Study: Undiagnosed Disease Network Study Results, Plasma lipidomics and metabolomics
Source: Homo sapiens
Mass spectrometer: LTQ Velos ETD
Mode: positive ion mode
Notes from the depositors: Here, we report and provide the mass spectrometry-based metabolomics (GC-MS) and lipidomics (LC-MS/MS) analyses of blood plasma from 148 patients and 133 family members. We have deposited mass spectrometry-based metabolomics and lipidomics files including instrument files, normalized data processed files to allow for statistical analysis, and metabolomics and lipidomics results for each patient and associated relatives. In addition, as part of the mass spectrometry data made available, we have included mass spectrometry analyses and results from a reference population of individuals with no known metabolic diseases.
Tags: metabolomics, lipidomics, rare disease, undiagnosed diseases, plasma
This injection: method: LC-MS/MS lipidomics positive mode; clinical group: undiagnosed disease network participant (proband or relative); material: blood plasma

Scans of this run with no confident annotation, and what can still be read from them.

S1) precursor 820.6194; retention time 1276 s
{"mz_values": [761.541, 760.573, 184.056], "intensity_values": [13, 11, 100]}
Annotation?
Ion formula probably C48H87NO7P+. Much of the strong signal is not assigned to this ion.

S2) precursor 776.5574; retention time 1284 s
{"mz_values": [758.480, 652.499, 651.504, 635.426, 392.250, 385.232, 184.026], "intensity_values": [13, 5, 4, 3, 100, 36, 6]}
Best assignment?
Composition C45H79NO7P+; not identified further. Likely class: Glycerophospholipids. A better scan would help confirm this. Estimated probability 0.98.

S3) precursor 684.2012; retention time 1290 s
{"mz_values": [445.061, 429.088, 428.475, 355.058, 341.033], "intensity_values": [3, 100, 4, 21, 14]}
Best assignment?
Reads as siloxane background ion. A better scan would help confirm this. Estimated probability 0.93.

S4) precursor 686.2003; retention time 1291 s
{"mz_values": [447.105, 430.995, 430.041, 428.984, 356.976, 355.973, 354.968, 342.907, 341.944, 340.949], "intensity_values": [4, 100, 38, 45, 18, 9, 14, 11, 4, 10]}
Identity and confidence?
Reads as siloxane background ion. A better scan would help confirm this. Estimated probability 0.93.

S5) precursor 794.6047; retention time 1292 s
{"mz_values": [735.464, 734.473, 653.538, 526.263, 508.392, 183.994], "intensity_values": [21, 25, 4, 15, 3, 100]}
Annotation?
Ion formula probably C46H85NO7P+. Likely class: Glycerophospholipids. Estimated probability 0.85.

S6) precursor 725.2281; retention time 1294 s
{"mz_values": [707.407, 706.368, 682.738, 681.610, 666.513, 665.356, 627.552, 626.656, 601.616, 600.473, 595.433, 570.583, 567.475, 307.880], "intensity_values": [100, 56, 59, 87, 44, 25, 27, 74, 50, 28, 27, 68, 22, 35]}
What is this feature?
Ion formula probably C33H41O18+. A better scan would help confirm this. Much of the strong signal is not assigned to this ion.

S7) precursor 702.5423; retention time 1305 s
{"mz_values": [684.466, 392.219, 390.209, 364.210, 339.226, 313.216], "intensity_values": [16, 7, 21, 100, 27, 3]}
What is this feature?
Ion formula probably C39H77NO7P+. A better scan would help confirm this.

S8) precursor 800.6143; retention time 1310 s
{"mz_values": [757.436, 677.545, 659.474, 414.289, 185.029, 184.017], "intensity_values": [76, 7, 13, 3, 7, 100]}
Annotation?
Ion formula probably C45H87NO8P+.

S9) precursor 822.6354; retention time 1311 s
{"mz_values": [763.416, 639.551, 183.956], "intensity_values": [17, 4, 100], "label": ["", "C46H71O+ loss of C2H18NO6P", ""]}
What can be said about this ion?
Ion formula probably C48H89NO7P+. Likely class: Glycerophospholipids. A better scan would help confirm this. Estimated probability 0.87.

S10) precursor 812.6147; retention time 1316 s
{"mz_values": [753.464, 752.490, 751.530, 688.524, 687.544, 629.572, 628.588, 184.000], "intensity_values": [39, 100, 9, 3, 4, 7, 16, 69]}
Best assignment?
Ion formula probably C46H87NO8P+. A better scan would help confirm this. Much of the strong signal is not assigned to this ion.

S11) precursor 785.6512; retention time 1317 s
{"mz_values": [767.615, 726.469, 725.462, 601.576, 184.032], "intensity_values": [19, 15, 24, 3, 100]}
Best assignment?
Ion formula probably C45H90N2O6P+.

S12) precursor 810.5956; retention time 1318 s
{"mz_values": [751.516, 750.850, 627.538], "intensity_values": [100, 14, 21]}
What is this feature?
Ion formula probably C44H86NNaO8P+.

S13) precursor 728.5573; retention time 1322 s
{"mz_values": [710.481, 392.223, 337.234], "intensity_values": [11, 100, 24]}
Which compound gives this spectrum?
Ion formula probably C41H79NO7P+. A better scan would help confirm this.

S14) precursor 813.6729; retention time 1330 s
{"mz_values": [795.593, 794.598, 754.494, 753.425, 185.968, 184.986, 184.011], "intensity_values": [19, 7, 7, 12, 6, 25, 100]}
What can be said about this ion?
Ion formula probably C47H92N2O6P+. What was isolated is the M+2 isotope of that ion.

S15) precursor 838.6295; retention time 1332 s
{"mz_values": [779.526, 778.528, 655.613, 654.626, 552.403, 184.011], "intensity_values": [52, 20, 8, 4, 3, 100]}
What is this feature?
Ion formula probably C48H89NO8P+.

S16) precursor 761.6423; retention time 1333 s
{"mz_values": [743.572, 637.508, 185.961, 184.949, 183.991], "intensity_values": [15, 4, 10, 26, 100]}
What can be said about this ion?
Ion formula probably C43H88N2O6P+. What was isolated is the M+2 isotope of that ion.

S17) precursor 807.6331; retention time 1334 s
{"mz_values": [807.635, 748.562, 624.569, 146.982], "intensity_values": [4, 40, 100, 11], "label": ["C45H89N2NaO6P+ precursor", "C42H80NNaO6P+ loss of C3H9N", "", "C2H5NaO4P+"]}
Best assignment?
Tentatively the lipid SM 40:2;O2 (C45H89N2O6P, [M+Na]+). Estimated probability 0.51.

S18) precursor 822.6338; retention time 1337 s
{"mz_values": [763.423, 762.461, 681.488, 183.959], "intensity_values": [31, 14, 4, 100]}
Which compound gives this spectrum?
Ion formula probably C48H89NO7P+. A better scan would help confirm this. Much of the strong signal is not assigned to this ion.

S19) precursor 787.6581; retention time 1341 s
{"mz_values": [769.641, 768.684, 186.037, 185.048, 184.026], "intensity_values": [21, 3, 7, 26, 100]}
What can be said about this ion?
Ion formula probably C45H90N2O6P+. What was isolated is the M+2 isotope of that ion.

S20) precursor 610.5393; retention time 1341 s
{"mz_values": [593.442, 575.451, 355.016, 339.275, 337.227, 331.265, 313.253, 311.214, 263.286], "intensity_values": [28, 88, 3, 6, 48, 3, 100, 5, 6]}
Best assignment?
Ion formula probably C37H72NO5+. A better scan would help confirm this. Much of the strong signal is not assigned to this ion.

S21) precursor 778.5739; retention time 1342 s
{"mz_values": [760.534, 735.443, 734.493, 654.528, 637.512, 420.266, 392.255, 387.254], "intensity_values": [13, 3, 6, 4, 4, 6, 100, 32], "label": ["", "", "", "", "", "C24H39NO3P+", "C19H39NO5P+", "C24H35O4+"]}
Identity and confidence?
Composition C45H81NO7P+; not identified further. A better scan would help confirm this. Estimated probability 0.97.

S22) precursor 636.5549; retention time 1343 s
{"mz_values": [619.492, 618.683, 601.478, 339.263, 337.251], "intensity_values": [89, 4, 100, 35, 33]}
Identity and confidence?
Ion formula probably C39H74NO5+. A better scan would help confirm this. Much of the strong signal is not assigned to this ion.

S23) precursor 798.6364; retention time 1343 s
{"mz_values": [739.478, 738.685, 657.565, 656.516, 198.036, 184.001], "intensity_values": [8, 4, 22, 7, 6, 100], "label": ["", "", "", "", "", "C3H7NO6P+"]}
Annotation?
Likely the lipid PC O-38:3 (C46H88NO7P, [M+H]+). A better scan would help confirm this. Estimated probability 0.72.

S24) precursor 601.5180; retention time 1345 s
{"mz_values": [601.520, 545.494, 527.483, 265.253, 263.237, 149.133, 137.133, 135.117, 123.117, 121.101, 109.101, 107.085, 97.101, 95.085], "intensity_values": [100, 14, 9, 7, 13, 6, 5, 10, 8, 9, 14, 4, 6, 19], "label": ["C39H69O4+ precursor", "C36H65O3+ loss of C3H4O", "C36H63O2+ loss of C3H6O2", "C18H33O+", "C18H31O+", "C11H17+", "C10H17+", "C10H15+", "C9H15+", "C9H13+", "C8H13+", "C8H11+", "C7H13+", "C7H11+"]}
Identity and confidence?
Ion formula probably C39H69O4+. Estimated probability 0.85.

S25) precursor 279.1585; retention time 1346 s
{"mz_values": [184.073, 166.062, 149.023], "intensity_values": [12, 9, 100], "label": ["C9H12O4+•", "", "C8H5O3+ loss of C8H18O"]}
What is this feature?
[M+H]+ of C16H22O4; a weak lead is Dibutyl phthalate, CCCCOC(=O)c1ccccc1C(=O)OCCCC or something close to it. Likely class: Benzene and substituted derivatives. Estimated probability 0.50.
Ranked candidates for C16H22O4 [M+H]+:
- Dibutyl phthalate, CCCCOC(=O)c1ccccc1C(=O)OCCCC, p=0.50
- Diisobutyl phthalate, CC(C)COC(=O)c1ccccc1C(=O)OCC(C)C, p=0.07
- MEHP, CCCCC(CC)COC(=O)c1ccccc1C(=O)O, p=0.05
- other, p=0.38

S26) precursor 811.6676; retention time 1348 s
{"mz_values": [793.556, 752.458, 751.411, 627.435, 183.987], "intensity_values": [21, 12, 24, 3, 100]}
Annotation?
Composition C47H92N2O6P+; not identified further. A better scan would help confirm this.

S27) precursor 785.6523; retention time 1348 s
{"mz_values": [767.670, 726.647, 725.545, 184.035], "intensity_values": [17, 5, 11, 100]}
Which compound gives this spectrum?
Composition C45H90N2O6P+; not identified further. A better scan would help confirm this. Much of the strong signal is not assigned to this ion.

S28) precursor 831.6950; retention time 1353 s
{"mz_values": [184.073, 125.000], "intensity_values": [100, 5], "label": ["C5H15NO4P+", "C2H6O4P+"]}
What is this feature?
Ion C47H96N2O7P+, likely [M+H]+ of C47H95N2O7P; structure open. A better scan would help confirm this. Estimated probability 0.76.

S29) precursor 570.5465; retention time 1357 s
{"mz_values": [570.548, 272.297, 254.286, 225.221, 149.133, 137.133, 135.117, 123.117, 121.101, 111.117, 109.101, 107.085, 97.101, 95.085], "intensity_values": [100, 17, 9, 18, 7, 5, 15, 12, 16, 5, 21, 4, 8, 34], "label": ["C35H72NO4+ precursor", "", "", "C15H29O+", "C11H17+", "C10H17+", "C10H15+", "C9H15+", "C9H13+", "C8H15+", "C8H13+", "C8H11+", "C7H13+", "C7H11+"]}
What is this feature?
Ion formula probably C35H72NO4+. A better scan would help confirm this. Estimated probability 0.64.
